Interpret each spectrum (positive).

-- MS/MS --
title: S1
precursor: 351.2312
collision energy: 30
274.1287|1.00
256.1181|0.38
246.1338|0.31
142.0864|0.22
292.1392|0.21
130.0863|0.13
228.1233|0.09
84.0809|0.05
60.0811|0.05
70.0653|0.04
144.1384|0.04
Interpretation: Tentative composition C15H32N3O6+. The selected precursor is its M+1 isotope peak. The spectrum may be mixed. It comes off at 9.5 min.

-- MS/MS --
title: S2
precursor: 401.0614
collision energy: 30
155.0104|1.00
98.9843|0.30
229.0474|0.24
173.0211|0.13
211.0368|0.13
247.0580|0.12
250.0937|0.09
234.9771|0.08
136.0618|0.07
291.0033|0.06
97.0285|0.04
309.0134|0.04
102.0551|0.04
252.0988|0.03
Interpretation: [M+H]+ of C9H22O13P2; best candidate, uncertain: bis(glycerophospho)glycerol, O=P(O)(OCC(O)CO)OCC(O)COP(=O)(O)OCC(O)CO. Class: Organic phosphoric acids and derivatives. Confidence 0.61. It comes off at 9.7 min.
Possible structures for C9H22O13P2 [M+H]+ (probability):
- bis(glycerophospho)glycerol, O=P(O)(OCC(O)CO)OCC(O)COP(=O)(O)OCC(O)CO (61%)
- O=P(O)(OCC(O)CO)OP(=O)(OCC(O)CO)OCC(O)CO (8%)
- not listed (31%)
Annotated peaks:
- 291.0033 C6H13O9P2+
- 247.0580 C6H16O8P+
- 234.9771 C3H9O8P2+
- 229.0474 C6H14O7P+
- 211.0368 C6H12O6P+
- 173.0211 C3H10O6P+
- 155.0104 C3H8O5P+
- 98.9843 H4O4P+
- 97.0285 C5H5O2+

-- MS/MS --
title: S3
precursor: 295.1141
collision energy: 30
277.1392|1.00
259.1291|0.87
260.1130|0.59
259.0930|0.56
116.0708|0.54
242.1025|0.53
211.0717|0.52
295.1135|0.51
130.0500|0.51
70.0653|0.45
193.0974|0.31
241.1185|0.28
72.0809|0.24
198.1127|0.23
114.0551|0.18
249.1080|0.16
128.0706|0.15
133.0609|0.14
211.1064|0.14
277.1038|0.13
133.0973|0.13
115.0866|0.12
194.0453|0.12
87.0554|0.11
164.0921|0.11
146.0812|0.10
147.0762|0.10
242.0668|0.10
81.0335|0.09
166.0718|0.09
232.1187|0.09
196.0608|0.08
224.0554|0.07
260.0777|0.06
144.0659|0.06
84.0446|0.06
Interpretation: Ion formula C10H19N2O8+; adduct and structure open. Confidence 0.98. The spectrum may be mixed. It comes off at 9.9 min.
Annotated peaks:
- 295.1135 C10H19N2O8+ (precursor)
- 277.1038 C10H17N2O7+ loss of H2O
- 260.0777 C10H14NO7+ loss of H2O + NH3
- 259.0930 C10H15N2O6+ loss of 2 H2O
- 249.1080 C9H17N2O6+ loss of CH2O2
- 242.0668 C10H12NO6+ loss of 2 H2O + NH3
- 224.0554 C10H10NO5+ loss of H9NO3
- 211.0717 C9H11N2O4+ loss of CH8O4
- 196.0608 C9H10NO4+ loss of CH9NO4
- 194.0453 C9H8NO4+
- 166.0718 C5H12NO5+
- 164.0921 C6H14NO4+
- 147.0762 C5H11N2O3+
- 146.0812 C6H12NO3+
- 144.0659 C6H10NO3+
- 133.0973 C5H13N2O2+
- 133.0609 C4H9N2O3+
- 130.0500 C5H8NO3+
- 128.0706 C6H10NO2+
- 116.0708 C5H10NO2+
- 115.0866 C5H11N2O+
- 114.0551 C5H8NO2+
- 87.0554 C3H7N2O+
- 84.0446 C4H6NO+
- 81.0335 C5H5O+
- 72.0809 C4H10N+
- 70.0653 C4H8N+

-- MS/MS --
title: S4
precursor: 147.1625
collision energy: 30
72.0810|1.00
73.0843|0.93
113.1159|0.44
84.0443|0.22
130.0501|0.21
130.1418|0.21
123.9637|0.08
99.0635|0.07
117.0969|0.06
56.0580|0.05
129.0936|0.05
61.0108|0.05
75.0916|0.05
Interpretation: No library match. No formula scored well. Small ions: 72.0810 C4H10N+. The spectrum may be mixed. It comes off at 11.0 min.

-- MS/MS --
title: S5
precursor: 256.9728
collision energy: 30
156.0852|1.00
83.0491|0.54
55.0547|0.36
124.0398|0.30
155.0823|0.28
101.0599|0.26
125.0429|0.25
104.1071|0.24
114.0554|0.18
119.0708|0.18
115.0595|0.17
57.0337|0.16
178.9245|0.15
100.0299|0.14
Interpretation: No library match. No formula scored well. Small ions: 55.0547 C4H7+. It comes off at 8.5 min.

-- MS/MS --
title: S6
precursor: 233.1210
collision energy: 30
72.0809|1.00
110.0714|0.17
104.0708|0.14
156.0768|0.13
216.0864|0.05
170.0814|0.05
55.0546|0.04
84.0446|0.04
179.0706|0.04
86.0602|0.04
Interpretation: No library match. No formula scored well. Small ions: 104.0708 C4H10NO2+. The spectrum may be mixed. It comes off at 8.2 min.

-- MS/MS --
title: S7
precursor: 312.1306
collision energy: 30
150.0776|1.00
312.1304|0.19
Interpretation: Ion C12H18N5O5+, likely [M+H]+ of C12H17N5O5; structure open. A better scan would help confirm this. Confidence 0.90. It comes off at 8.3 min.
Possible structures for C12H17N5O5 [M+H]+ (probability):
- CNc1ncnc2c1ncn2C1OC(CO)C(O)C(O)C1O (13%)
- Cn1cnc2c(ncn2C2OC(CO)C(O)C(O)C2O)c1=N (3%)
- not listed (84%)
Annotated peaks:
- 312.1304 C12H18N5O5+ (precursor)
- 150.0776 C6H8N5+

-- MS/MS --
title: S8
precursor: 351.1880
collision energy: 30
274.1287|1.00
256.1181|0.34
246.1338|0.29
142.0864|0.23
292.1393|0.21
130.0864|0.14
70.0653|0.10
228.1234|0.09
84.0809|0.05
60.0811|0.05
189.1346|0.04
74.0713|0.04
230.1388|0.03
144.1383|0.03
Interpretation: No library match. Formula candidates: C13H27N4O7+ 0.80. The first would be C13H26N4O7 as [M+H]+. Under C13H27N4O7+: fragments: 292.1393 C12H22NO7+, 274.1287 C12H20NO6+, 256.1181 C12H18NO5+, 246.1338 C11H20NO5+, 228.1234 C11H18NO4+, 189.1346 C7H17N4O2+, 142.0864 C7H12NO2+, 130.0864 C6H12NO2+, 84.0809 C5H10N+, 70.0653 C4H8N+, 60.0811 C3H10N+. The spectrum may be mixed. It comes off at 9.5 min.

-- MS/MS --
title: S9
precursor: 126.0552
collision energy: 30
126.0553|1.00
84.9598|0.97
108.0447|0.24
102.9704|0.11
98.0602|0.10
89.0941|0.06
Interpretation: Tentative composition C6H8NO2+. The spectrum may be mixed. It comes off at 12.4 min.

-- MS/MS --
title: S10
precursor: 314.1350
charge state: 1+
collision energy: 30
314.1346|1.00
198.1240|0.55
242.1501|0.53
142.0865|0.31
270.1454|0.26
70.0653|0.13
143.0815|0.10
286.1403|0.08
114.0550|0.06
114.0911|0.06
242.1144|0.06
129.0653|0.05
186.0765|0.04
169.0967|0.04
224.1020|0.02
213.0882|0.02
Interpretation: Tentative composition C13H20N3O6+. Confidence 0.61. It comes off at 9.8 min.
Annotated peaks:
- 314.1346 C13H20N3O6+ (precursor)
- 286.1403 C12H20N3O5+ loss of CO
- 270.1454 C12H20N3O4+ loss of CO2
- 242.1501 C11H20N3O3+ loss of C2O3
- 242.1144 C10H16N3O4+ loss of C3H4O2
- 198.1240 C9H16N3O2+
- 186.0765 C8H12NO4+
- 169.0967 C8H13N2O2+
- 143.0815 C6H11N2O2+
- 142.0865 C7H12NO2+
- 129.0653 C5H9N2O2+
- 114.0911 C6H12NO+
- 114.0550 C5H8NO2+
- 70.0653 C4H8N+

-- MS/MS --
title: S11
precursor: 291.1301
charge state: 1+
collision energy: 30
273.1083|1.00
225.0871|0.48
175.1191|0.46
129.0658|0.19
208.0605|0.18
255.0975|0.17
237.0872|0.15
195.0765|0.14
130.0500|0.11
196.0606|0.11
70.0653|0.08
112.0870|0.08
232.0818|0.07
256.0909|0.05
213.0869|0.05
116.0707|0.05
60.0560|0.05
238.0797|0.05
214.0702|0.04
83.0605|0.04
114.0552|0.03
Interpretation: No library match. No formula scored well. Small ions: 130.0500 C5H8NO3+, 129.0658 C5H9N2O2+, 112.0870 C5H10N3+, 70.0653 C4H8N+. It comes off at 8.8 min.

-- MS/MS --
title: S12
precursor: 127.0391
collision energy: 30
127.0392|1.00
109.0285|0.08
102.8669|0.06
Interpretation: Tentative composition C6H7O3+. A better scan would help confirm this. Confidence 0.75. It comes off at 11.2 min.
Annotated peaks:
- 127.0392 C6H7O3+ (precursor)
- 109.0285 C6H5O2+ loss of H2O

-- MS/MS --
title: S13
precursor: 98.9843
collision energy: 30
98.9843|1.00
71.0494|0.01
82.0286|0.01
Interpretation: Ion formula H4O4P+; adduct and structure open. May be an in-source fragment. It comes off at 9.9 min.

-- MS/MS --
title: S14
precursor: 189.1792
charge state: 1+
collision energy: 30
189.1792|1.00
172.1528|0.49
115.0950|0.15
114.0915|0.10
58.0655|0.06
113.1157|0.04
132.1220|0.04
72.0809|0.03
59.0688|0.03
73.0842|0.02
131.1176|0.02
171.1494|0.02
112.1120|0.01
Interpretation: Ion formula C9H22N3O+; adduct and structure open. The selected precursor is its M+1 isotope peak. It comes off at 8.8 min.

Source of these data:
Organism or sample type: Arabidopsis thaliana
Acquired on: Thermo Q Exactive HF hybrid Orbitrap
Method: HILIC amide, positive mode
Material: plant tissue
Study: Arabidopsis Nit1 knockout metabolomics
Repository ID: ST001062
